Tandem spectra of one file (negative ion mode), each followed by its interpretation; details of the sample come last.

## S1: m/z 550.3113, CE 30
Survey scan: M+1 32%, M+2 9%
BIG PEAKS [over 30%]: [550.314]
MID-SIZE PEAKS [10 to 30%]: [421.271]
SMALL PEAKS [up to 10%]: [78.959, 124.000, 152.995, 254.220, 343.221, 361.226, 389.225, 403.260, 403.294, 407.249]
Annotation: Tentative composition C26H49NO9P-. Estimated probability 0.51. Retention time: 1.0 min.
Assigned peaks: 78.959: O3P-; 152.995: C3H6O5P-; 389.225: C23H34O3P-; 403.260: C21H40O5P-; 421.271: C21H42O6P-; 550.314: precursor

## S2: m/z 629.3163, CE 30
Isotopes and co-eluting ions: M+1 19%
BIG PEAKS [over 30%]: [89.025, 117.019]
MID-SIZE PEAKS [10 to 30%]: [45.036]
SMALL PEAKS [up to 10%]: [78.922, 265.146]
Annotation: Low-mass fragments fit 45.036 C2H5O-. Candidate ion formulas, none certain: C31H49O13- (92% of fragment height). Retention time: 1.0 min.

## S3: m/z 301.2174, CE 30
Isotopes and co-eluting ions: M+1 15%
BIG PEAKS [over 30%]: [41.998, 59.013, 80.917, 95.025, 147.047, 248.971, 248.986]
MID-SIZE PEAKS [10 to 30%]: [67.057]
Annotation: Low-mass fragments fit 67.057 C5H7-, 59.013 C2H3O2-. Retention time: 1.0 min.

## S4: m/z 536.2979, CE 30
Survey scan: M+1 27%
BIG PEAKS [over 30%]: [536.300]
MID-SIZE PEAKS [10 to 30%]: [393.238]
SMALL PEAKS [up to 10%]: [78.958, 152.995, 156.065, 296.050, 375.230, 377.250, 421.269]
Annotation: C25H47NO9P-; most likely C25H48NO9P as [M-H]-. No structure assigned. Estimated probability 0.85. Retention time: 1.0 min.
Assigned peaks: 78.958: O3P-; 152.995: C3H6O5P-; 156.065: C7H10NO3-; 375.230: C19H36O5P-; 393.238: C19H38O6P-; 421.269: C21H42O6P-; 536.300: precursor

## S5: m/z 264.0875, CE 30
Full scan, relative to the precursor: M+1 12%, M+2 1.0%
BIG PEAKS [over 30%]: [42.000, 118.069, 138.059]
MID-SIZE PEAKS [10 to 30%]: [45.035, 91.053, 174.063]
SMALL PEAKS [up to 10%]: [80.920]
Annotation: The ion is C13H14NO5-. A better scan would help confirm this. Much of the strong signal is not assigned to this ion. Retention time: 1.0 min.

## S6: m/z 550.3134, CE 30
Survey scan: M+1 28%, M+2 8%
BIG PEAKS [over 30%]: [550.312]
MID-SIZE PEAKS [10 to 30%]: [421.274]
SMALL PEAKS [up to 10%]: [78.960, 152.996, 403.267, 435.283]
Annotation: Tentatively the lipid PS O-20:1 (C26H50NO9P, [M-H]-). Estimated probability 0.50. Retention time: 1.0 min.
Assigned peaks: 78.960: O3P-; 152.996: C3H6O5P-; 421.274: C21H42O6P-; 550.312: precursor

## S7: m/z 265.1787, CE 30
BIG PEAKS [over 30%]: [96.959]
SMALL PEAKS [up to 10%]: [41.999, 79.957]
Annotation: Tentative composition C16H25O3-. This ion alone may not settle the call. Much of the strong signal is not assigned to this ion. The spectrum may be mixed. Retention time: 1.0 min.

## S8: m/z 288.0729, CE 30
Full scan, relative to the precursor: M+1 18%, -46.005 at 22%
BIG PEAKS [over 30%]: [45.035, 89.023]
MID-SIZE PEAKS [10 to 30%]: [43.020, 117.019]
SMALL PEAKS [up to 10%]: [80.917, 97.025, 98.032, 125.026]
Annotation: Tentative composition C11H14NO8-. Estimated probability 0.61. Retention time: 1.0 min.
Assigned peaks: 43.020: C2H3O-; 45.035: C2H5O-; 89.023: C3H5O3-; 117.019: C4H5O4-

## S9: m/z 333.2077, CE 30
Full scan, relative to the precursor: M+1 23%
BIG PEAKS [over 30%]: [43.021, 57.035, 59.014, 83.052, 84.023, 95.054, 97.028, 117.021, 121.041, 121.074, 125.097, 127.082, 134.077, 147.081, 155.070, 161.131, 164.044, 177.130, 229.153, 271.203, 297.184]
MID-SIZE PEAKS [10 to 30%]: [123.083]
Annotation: Tentative composition C20H29O4-. Estimated probability 0.73. Retention time: 1.0 min.
Assigned peaks: 43.021: C2H3O-; 57.035: C3H5O-; 59.014: C2H3O2-; 83.052: C5H7O-; 97.028: C5H5O2-; 123.083: C8H11O-; 125.097: C8H13O-; 147.081: C10H11O-; 155.070: C8H11O3-; 177.130: C12H17O-; 297.184: C20H25O2- loss of 2 H2O

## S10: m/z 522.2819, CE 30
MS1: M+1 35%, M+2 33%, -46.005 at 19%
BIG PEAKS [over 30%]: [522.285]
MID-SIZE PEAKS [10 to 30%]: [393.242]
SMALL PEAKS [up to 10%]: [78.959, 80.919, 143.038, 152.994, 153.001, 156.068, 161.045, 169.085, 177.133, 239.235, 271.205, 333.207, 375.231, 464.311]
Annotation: Losses from the precursor: C5H7NO3 to 393.242. Candidate ion formulas, none certain: C27H44N3O3S2- (91% of fragment height). Retention time: 1.0 min.

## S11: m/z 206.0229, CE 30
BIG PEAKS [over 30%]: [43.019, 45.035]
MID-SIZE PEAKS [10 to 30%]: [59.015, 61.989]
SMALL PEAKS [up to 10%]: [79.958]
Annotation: Candidate ion formulas, none certain: C5H8N3O4S- (100% of fragment height); C6H9NO5P- (90% of fragment height). Under C5H8N3O4S-: peaks explained: 59.015 C2H3O2-, 45.035 C2H5O-, 43.019 C2H3O-. Retention time: 1.0 min.

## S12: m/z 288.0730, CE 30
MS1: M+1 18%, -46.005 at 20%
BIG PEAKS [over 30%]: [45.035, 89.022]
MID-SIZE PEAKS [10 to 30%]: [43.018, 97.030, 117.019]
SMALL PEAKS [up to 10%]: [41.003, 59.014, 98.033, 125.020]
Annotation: Tentative composition C11H14NO8-. Estimated probability 0.61. Retention time: 1.1 min.
Assigned peaks: 43.018: C2H3O-; 45.035: C2H5O-; 97.030: C5H5O2-; 117.019: C4H5O4-

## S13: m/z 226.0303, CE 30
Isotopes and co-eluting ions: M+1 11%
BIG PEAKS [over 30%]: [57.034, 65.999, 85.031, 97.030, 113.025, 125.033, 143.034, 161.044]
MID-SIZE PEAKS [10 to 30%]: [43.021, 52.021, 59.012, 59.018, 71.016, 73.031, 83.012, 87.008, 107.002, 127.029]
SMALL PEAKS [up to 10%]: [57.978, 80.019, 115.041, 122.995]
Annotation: Low-mass fragments fit 113.025 C5H5O3-, 87.008 C3H3O3-, 85.031 C4H5O2-, 73.031 C3H5O2-, 71.016 C3H3O2-, 59.012 C2H3O2-, 57.034 C3H5O-, 52.021 C3H2N-. Candidate ion formulas, none certain: C6H13NO4PS- (88% of fragment height). Retention time: 1.1 min.

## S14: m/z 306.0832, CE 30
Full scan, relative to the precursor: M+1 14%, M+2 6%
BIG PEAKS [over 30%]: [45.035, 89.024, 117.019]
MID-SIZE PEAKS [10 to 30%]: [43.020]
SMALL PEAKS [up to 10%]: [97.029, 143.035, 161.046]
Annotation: Tentative composition C11H16NO9-. Estimated probability 0.50. Retention time: 1.1 min.
Assigned peaks: 43.020: C2H3O-; 45.035: C2H5O-; 89.024: C3H5O3-; 117.019: C4H5O4-; 143.035: C6H7O4-; 161.046: C6H9O5-

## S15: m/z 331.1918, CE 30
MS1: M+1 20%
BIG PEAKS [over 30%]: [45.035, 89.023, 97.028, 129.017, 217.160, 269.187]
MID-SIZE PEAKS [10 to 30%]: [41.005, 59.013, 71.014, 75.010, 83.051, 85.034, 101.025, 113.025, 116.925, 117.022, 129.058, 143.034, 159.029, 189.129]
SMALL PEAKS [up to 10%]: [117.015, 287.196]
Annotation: Tentative composition C20H27O4-. Estimated probability 0.87. Retention time: 1.1 min.
Assigned peaks: 41.005: C2HO-; 45.035: C2H5O-; 59.013: C2H3O2-; 71.014: C3H3O2-; 75.010: C2H3O3-; 83.051: C5H7O-; 89.023: C3H5O3-; 97.028: C5H5O2-; 101.025: C4H5O3-; 113.025: C5H5O3-; 143.034: C6H7O4-; 189.129: C13H17O-; 217.160: C15H21O-

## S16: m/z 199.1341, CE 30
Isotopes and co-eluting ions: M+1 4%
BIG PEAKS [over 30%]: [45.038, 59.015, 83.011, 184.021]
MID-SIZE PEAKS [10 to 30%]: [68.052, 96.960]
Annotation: Tentative composition C11H19O3-. Much of the strong signal is not assigned to this ion. Retention time: 1.1 min.

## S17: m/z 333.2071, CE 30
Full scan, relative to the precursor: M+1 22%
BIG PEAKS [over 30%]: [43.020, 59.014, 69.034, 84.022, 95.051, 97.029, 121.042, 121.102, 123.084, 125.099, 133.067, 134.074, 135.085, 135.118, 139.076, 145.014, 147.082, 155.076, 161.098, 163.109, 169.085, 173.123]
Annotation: Tentative composition C20H29O4-. Estimated probability 0.85. Retention time: 1.1 min.
Assigned peaks: 43.020: C2H3O-; 59.014: C2H3O2-; 69.034: C4H5O-; 95.051: C6H7O-; 97.029: C5H5O2-; 121.102: C9H13-; 125.099: C8H13O-; 133.067: C9H9O-; 135.118: C10H15-; 139.076: C8H11O2-; 147.082: C10H11O-; 161.098: C11H13O-; 169.085: C9H13O3-

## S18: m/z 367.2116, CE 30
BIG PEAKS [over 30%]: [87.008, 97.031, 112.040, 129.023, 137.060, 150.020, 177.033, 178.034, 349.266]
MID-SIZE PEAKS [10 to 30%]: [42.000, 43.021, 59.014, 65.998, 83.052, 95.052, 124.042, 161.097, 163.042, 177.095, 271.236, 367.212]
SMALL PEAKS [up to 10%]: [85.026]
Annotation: The ion is C20H31O6-. A better scan would help confirm this. Much of the strong signal is not assigned to this ion. The spectrum may be mixed. Retention time: 1.1 min.

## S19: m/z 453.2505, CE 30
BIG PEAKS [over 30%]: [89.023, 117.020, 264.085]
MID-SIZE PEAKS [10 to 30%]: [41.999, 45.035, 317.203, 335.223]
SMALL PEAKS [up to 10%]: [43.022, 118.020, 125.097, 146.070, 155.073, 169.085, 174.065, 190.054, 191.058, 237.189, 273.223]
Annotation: Low-mass fragments fit 89.023 C3H5O3-, 45.035 C2H5O-. Retention time: 1.1 min.

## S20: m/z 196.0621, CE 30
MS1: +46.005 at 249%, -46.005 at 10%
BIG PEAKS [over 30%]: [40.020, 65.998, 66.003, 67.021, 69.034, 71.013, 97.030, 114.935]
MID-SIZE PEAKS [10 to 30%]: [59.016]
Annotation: The ion is C9H10NO4-. A better scan would help confirm this. Estimated probability 0.92. Retention time: 1.1 min.
Assigned peaks: 40.020: C2H2N-; 65.998: C3NO-; 69.034: C4H5O-; 71.013: C3H3O2-; 97.030: C5H5O2- loss of C4H5NO2

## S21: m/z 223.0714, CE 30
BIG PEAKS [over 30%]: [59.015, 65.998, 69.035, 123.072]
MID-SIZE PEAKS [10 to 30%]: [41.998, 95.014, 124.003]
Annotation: Candidate ion formulas, none certain: C10H11N2O4- (84% of fragment height). Under C10H11N2O4-: fragment formulas: 95.014 C5H3O2-, 69.035 C4H5O-, 65.998 C3NO-, 59.015 C2H3O2-, 41.998 CNO-. The spectrum may be mixed. Retention time: 1.1 min.

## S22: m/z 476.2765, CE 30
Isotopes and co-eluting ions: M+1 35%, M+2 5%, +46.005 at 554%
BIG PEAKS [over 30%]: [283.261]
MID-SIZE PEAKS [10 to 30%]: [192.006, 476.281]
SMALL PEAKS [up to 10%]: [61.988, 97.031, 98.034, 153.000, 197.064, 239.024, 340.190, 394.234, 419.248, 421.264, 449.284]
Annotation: Tentative composition C23H43NO7P-. This ion alone may not settle the call. Estimated probability 0.71. Retention time: 1.1 min.
Assigned peaks: 192.006: C5H7NO5P-; 283.261: C18H35O2-; 394.234: C18H37NO6P- loss of C5H6O; 476.281: precursor

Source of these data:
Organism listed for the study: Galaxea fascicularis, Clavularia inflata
Instrument: ABI Sciex 6600 TripleTOF
Method: HILIC, negative mode
Material: whole coral holobiont
Treatment: control (27 °C)
Time: 72 h
This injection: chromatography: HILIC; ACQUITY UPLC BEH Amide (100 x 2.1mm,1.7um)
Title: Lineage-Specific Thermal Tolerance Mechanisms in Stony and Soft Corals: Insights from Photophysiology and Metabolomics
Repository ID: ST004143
